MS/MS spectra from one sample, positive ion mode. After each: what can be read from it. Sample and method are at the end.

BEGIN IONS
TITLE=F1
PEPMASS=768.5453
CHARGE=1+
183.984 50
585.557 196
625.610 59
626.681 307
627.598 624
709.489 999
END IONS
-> Tentative composition C41H80NNaO8P+. This scan alone may not settle the call. Much of the strong signal is not assigned to this ion. Elutes at 3232 s.

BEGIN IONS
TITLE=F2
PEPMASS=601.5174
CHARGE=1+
93.070 343 C7H9+
95.085 999 C7H11+
97.101 258 C7H13+
107.085 267 C8H11+
109.101 549 C8H13+
111.117 129 C8H15+
121.101 476 C9H13+
123.117 303 C9H15+
133.101 155 C10H13+
135.117 417 C10H15+
137.132 120 C10H17+
149.132 201 C11H17+
161.132 110 C12H17+
601.518 161 C39H69O4+ (precursor)
END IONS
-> Likely formula C39H70O5 ([M+H-H2O]+, ion C39H69O4+). Confidence 0.83. Elutes at 3255 s.

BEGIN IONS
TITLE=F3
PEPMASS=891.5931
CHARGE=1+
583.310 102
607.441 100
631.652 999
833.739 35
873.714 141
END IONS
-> Tentative composition C47H88O13P+. This scan alone may not settle the call. Much of the strong signal is not assigned to this ion. Elutes at 3195 s.

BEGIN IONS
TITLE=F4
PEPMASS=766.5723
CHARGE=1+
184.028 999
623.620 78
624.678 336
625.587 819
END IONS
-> Tentative composition C44H81NO7P+. Elutes at 3171 s.

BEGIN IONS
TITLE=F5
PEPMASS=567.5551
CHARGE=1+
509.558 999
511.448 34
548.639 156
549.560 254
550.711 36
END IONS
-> Likely inorganic or metal-containing ion. Confidence 0.80. Elutes at 3250 s.

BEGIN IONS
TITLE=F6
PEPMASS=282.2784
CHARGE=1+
95.085 83 C7H11+ (C11H25NO lost)
97.101 133 C7H13+ (C11H23NO lost)
109.101 72 C8H13+ (C10H23NO lost)
111.117 99 C8H15+ (C10H21NO lost)
114.091 103 C6H12NO+ (C12H24 lost)
121.101 74 C9H13+ (C9H23NO lost)
128.107 87 C7H14NO+ (C11H22 lost)
135.117 117 C10H15+ (C8H21NO lost)
142.122 66 C8H16NO+ (C10H20 lost)
149.132 111 C11H17+ (C7H19NO lost)
163.148 73
247.242 362 C18H31+ (H2O + NH3 lost)
265.252 311 C18H33O+ (NH3 lost)
282.279 999 C18H36NO+ (precursor)
END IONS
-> Tentatively the lipid FA 18:1 amide (C18H35NO, [M+H]+). Confidence 0.61. Elutes at 3153 s.

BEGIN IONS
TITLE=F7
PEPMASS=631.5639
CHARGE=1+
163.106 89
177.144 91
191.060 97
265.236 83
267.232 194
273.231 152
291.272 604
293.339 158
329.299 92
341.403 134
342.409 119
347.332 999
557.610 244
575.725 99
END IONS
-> Tentative composition C41H75O4+. Elutes at 3182 s.

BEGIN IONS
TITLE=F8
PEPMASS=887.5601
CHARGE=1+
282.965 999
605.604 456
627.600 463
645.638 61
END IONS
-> Tentative composition C45H85NaO13P+. This scan alone may not settle the call. Elutes at 3160 s.

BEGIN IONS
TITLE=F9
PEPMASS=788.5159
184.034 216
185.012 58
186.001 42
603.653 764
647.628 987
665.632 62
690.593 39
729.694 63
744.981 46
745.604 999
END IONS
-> Tentative composition C43H76NNaO8P+. This scan alone may not settle the call. Much of the strong signal is not assigned to this ion. Elutes at 3251 s.

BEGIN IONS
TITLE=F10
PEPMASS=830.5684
146.982 272 C2H5NaO4P+
184.073 66
625.518 157
647.500 999
771.492 440 C43H73NaO8P+ (C3H9N lost)
830.565 207 C46H82NNaO8P+ (precursor)
END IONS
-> Likely formula C46H82NO8P ([M+Na]+, ion C46H82NNaO8P+). Confidence 0.78. Elutes at 3195 s.

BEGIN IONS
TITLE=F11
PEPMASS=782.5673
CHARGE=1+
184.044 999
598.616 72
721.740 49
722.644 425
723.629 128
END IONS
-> Tentative composition C44H81NO8P+. Confidence 0.64. Elutes at 3198 s.

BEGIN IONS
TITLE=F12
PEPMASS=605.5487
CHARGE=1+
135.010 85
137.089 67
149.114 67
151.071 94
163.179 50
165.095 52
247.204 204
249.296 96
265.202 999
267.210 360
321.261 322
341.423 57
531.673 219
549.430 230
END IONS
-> Tentative composition C39H73O4+. This scan alone may not settle the call. Elutes at 3191 s.

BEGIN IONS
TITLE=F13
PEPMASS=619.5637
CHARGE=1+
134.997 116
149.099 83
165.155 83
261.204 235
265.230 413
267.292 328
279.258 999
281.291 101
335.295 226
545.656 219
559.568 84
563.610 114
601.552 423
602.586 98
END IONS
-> The ion is C40H75O4+. This scan alone may not settle the call. Much of the strong signal is not assigned to this ion. Elutes at 3255 s.

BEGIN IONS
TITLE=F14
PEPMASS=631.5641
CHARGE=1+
95.085 515 C7H11+
97.101 164 C7H13+
109.101 368 C8H13+
111.117 103 C8H15+
121.101 119 C9H13+
123.117 191 C9H15+
133.101 101 C10H13+
137.132 95 C10H17+
161.132 116 C12H17+
267.268 92 C18H35O+
273.258 104 C20H33+
341.304 999 C21H41O3+
395.315 131 C24H43O4+
631.565 832 C41H75O4+ (precursor)
END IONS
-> Likely formula C41H76O5 ([M+H-H2O]+, ion C41H75O4+). Confidence 0.91. Elutes at 3241 s.

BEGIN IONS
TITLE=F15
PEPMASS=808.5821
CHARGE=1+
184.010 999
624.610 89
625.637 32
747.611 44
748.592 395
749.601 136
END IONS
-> Tentative composition C46H83NO8P+. This scan alone may not settle the call. Elutes at 3237 s.

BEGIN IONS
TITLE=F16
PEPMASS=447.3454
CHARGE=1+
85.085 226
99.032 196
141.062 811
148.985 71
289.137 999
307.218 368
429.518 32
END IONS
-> Tentative composition C28H47O4+. This scan alone may not settle the call. Much of the strong signal is not assigned to this ion. Elutes at 3231 s.

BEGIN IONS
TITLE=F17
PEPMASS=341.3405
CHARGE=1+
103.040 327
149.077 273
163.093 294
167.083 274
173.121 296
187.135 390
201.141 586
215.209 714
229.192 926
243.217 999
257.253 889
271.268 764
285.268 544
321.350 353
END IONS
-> The ion is C22H45O2+. This scan alone may not settle the call. Much of the strong signal is not assigned to this ion. Elutes at 3260 s.

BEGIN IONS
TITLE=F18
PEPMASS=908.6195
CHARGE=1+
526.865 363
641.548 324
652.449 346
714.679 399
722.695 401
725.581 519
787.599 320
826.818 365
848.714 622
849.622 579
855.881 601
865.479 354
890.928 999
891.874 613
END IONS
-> Tentative composition C47H91NO13P+. Another ion of the same compound would help confirm this. Much of the strong signal is not assigned to this ion. Elutes at 3188 s.

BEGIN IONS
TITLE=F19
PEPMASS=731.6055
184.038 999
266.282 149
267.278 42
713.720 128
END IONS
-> The ion is C41H84N2O6P+. This scan alone may not settle the call. Elutes at 3280 s.

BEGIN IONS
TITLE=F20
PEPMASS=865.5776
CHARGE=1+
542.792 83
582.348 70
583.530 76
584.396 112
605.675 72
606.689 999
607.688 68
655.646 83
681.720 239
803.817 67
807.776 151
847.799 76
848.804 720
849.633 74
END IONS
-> Tentative composition C45H86O13P+. Another ion of the same compound would help confirm this. Much of the strong signal is not assigned to this ion. Elutes at 3146 s.

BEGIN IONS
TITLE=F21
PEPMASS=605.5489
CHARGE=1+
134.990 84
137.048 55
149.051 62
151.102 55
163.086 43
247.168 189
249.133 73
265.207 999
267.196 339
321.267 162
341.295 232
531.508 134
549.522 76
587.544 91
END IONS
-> The ion is C39H73O4+. This scan alone may not settle the call. Elutes at 3253 s.

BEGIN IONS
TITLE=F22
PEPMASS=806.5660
183.973 277
621.595 32
622.575 175 C39H76NO4+ (C7H5O4P lost)
623.563 55
745.813 155
746.583 999
747.533 356 C44H76O7P+ (C2H5NO lost)
END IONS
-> Likely formula C46H80NO8P ([M+H]+, ion C46H81NO8P+). Likely class: Glycerophospholipids. This scan alone may not settle the call. Confidence 0.80. Elutes at 3183 s.

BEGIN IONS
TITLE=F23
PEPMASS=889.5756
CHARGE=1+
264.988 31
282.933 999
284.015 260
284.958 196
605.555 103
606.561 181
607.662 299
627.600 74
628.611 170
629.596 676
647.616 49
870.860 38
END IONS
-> Tentative composition C47H86O13P+. Another ion of the same compound would help confirm this. Elutes at 3151 s.

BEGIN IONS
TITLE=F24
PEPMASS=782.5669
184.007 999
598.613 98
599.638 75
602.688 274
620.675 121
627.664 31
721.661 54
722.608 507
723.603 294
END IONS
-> Tentative composition C44H81NO8P+. Elutes at 3262 s.

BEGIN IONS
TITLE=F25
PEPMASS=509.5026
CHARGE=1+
253.277 866
254.217 186
271.284 287
281.294 999 C18H37N2+
282.252 189
299.303 349
491.576 179
END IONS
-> Likely formula C32H64N2O2 ([M+H]+, ion C32H65N2O2+). This scan alone may not settle the call. Confidence 0.89. Elutes at 3247 s.
Chance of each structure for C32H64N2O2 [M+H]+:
  N-[2-(tetradecanoylamino)ethyl]hexadecanamide, CCCCCCCCCCCCCCCC(=O)NCCNC(=O)CCCCCCCCCCCCC: 45%
  something else: 55%

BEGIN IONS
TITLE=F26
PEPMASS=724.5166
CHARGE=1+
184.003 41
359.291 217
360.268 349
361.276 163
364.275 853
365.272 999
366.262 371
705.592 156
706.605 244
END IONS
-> Tentative composition C41H73NO7P+. The selected precursor is its M+2 isotope peak. Confidence 0.71. Elutes at 3193 s.

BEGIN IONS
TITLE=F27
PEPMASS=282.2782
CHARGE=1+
95.085 84 C7H11+ (C11H25NO lost)
97.101 139 C7H13+ (C11H23NO lost)
109.101 68 C8H13+ (C10H23NO lost)
111.117 91 C8H15+ (C10H21NO lost)
114.091 109 C6H12NO+ (C12H24 lost)
121.101 70 C9H13+ (C9H23NO lost)
128.107 90 C7H14NO+ (C11H22 lost)
135.117 120 C10H15+ (C8H21NO lost)
142.123 66 C8H16NO+ (C10H20 lost)
149.132 101 C11H17+ (C7H19NO lost)
163.148 69
247.242 357 C18H31+ (H2O + NH3 lost)
265.252 312 C18H33O+ (NH3 lost)
282.279 999 C18H36NO+ (precursor)
END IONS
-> Tentatively the lipid FA 18:1 amide (C18H35NO, [M+H]+). Confidence 0.61. Elutes at 3216 s.

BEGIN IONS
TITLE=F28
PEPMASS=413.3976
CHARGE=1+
95.086 84 C7H11+
97.064 904 C6H9O+
109.064 999 C7H9O+
123.080 130 C8H11O+
123.116 69 C9H15+
135.116 69 C10H15+
137.131 51
212.235 56
240.268 72
296.331 98
301.140 168
319.221 50
375.771 50
395.367 285
END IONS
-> Likely formula C26H52O3 ([M+H]+, ion C26H53O3+). Confidence 0.78. Elutes at 3262 s.

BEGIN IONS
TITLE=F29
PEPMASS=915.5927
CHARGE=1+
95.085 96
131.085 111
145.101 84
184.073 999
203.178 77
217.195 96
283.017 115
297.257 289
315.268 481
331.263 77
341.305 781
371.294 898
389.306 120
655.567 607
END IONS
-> Low-mass fragments fit 145.101 C11H13+, 131.085 C10H11+, 95.085 C7H11+. No confident formula. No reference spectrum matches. Elutes at 3146 s.

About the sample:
Source: Homo sapiens
Mass spectrometer: LTQ Orbitrap Velos
Study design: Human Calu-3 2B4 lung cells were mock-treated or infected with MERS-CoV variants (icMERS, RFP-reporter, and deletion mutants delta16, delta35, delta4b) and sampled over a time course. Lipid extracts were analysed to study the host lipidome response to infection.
This injection: time: 18 hours; treatment: mock infection; method: lipidomics, positive mode; material: Calu-3 2B4 cells
Study: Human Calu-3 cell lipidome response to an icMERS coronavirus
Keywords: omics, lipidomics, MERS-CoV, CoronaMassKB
